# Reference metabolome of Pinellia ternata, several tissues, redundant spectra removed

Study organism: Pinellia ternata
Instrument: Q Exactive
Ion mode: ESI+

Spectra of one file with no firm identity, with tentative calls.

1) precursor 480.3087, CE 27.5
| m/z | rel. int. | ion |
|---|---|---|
| 60.082 | 16 | C3H10N+ |
| 67.055 | 5 | C5H7+ |
| 71.074 | 7 |  |
| 81.070 | 5 | C6H9+ |
| 86.097 | 49 | C5H12N+ |
| 104.107 | 100 | C5H14NO+ |
| 125.000 | 28 | C2H6O4P+ |
| 146.982 | 12 |  |
| 163.039 | 8 | C9H7O3+ |
| 184.073 | 94 | C5H15NO4P+ |
| 207.065 | 9 | C11H11O4+ |
| 462.296 | 9 |  |
| 480.309 | 35 | C23H47NO7P+ precursor |
ID: C23H47NO7P+; most likely C23H46NO7P as [M+H]+. No structure assigned.

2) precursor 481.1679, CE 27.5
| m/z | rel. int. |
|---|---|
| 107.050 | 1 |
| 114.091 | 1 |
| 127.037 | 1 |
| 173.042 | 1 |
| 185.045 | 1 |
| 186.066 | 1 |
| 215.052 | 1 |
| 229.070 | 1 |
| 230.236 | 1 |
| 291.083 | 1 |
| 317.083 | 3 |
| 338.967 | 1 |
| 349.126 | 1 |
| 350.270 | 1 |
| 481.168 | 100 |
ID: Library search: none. No confident formula. Mass differences fit C5H8O4 to 349.126. Low-mass fragments fit 114.091 C6H12NO+, 107.050 C7H7O+.

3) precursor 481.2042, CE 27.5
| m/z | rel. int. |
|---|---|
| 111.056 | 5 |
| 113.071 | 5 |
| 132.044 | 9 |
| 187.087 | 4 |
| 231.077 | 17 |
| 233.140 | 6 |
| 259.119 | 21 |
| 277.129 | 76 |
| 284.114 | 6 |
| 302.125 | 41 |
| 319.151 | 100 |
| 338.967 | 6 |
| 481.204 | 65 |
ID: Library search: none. Tentative formulas, best first: C20H29N6O8+, score 0.13. Mass differences fit C6H10O5 to 319.151. Low-mass fragments fit 113.071 C5H9N2O+.

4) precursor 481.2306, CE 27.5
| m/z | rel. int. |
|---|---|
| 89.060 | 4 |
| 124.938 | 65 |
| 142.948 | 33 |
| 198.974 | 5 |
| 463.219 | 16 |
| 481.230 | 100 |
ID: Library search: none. Tentative formulas, best first: C22H43O5P2S+, score 0.57. If right, neutral C22H42O5P2S, [M+H]+. Assuming C22H43O5P2S+: assigned ions: 463.219 C22H41O4P2S+, 198.974 C4H9O3P2S+. Mass differences fit H2O to 463.219.

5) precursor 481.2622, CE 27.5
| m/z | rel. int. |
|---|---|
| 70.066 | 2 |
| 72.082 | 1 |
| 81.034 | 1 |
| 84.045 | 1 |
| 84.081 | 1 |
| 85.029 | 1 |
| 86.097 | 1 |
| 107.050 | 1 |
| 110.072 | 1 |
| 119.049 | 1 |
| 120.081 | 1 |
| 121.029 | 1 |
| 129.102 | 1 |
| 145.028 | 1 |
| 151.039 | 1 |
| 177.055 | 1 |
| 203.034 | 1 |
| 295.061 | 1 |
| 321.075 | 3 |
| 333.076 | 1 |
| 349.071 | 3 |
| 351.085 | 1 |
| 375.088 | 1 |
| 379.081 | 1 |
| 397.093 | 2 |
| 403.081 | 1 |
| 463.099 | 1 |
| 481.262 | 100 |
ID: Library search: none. No confident formula. Low-mass fragments fit 129.102 C6H13N2O+, 120.081 C8H10N+, 110.072 C5H8N3+, 86.097 C5H12N+, 84.081 C5H10N+, 81.034 C5H5O+.

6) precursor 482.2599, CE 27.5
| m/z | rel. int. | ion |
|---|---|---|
| 69.071 | 23 | C5H9+ |
| 81.071 | 34 | C6H9+ |
| 93.070 | 60 | C7H9+ |
| 95.086 | 55 | C7H11+ |
| 97.065 | 34 | C6H9O+ |
| 99.045 | 20 | C5H7O2+ |
| 105.070 | 33 | C8H9+ |
| 107.086 | 29 | C8H11+ |
| 109.065 | 23 | C7H9O+ |
| 121.065 | 48 | C8H9O+ |
| 125.060 | 22 | C7H9O2+ |
| 133.101 | 25 | C10H13+ |
| 139.075 | 30 | C8H11O2+ |
| 147.117 | 65 | C11H15+ |
| 157.086 | 28 | C8H13O3+ |
| 165.127 | 22 | C11H17O+ |
| 175.112 | 58 | C12H15O+ |
| 189.127 | 43 | C13H17O+ |
| 193.122 | 45 | C12H17O2+ |
| 199.112 | 22 | C14H15O+ |
| 217.122 | 81 | C14H17O2+ |
| 225.148 | 19 | C13H21O3+ |
| 235.133 | 81 | C14H19O3+ |
| 249.148 | 26 | C15H21O3+ |
| 253.143 | 100 | C14H21O4+ |
| 267.159 | 73 |  |
| 285.169 | 63 | C15H25O5+ |
| 303.180 | 40 | C15H27O6+ |
ID: Ion formula probably C21H40NO11+. This spectrum alone may not be enough to confirm it.

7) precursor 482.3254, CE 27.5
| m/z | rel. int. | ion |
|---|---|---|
| 57.071 | 5 | C4H9+ |
| 72.082 | 100 | C4H10N+ |
| 90.092 | 4 | C4H12NO+ |
| 170.058 | 6 | C4H13NO4P+ |
| 313.273 | 24 |  |
ID: Tentatively CCCCCCCCCCCCCCCC(=O)OCC(O)COP(=O)(O)OCCN(C)C or a related isomer (C23H48NO7P, [M+H]+). Class: Glycerophospholipids.
Chance of each structure for C23H48NO7P [M+H]+: CCCCCCCCCCCCCCCC(=O)OCC(O)COP(=O)(O)OCCN(C)C 53% | CCCCCCCCCCCCCCCC(=O)OC(CO)COP(=O)(O)OCCN(C)C (in silico) 3% | none of these 44%

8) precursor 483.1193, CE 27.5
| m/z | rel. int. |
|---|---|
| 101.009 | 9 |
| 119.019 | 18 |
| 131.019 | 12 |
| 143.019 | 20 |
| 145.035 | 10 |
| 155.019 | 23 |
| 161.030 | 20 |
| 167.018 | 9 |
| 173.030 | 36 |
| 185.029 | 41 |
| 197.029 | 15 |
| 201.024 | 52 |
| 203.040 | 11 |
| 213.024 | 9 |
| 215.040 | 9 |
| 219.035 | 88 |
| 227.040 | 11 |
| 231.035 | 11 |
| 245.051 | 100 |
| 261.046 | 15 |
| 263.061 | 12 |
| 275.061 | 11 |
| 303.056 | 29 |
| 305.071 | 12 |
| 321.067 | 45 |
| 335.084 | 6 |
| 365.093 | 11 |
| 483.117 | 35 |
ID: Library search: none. No confident formula. Mass differences fit C6H10O5 to 321.067, C6H12O6 to 303.056.
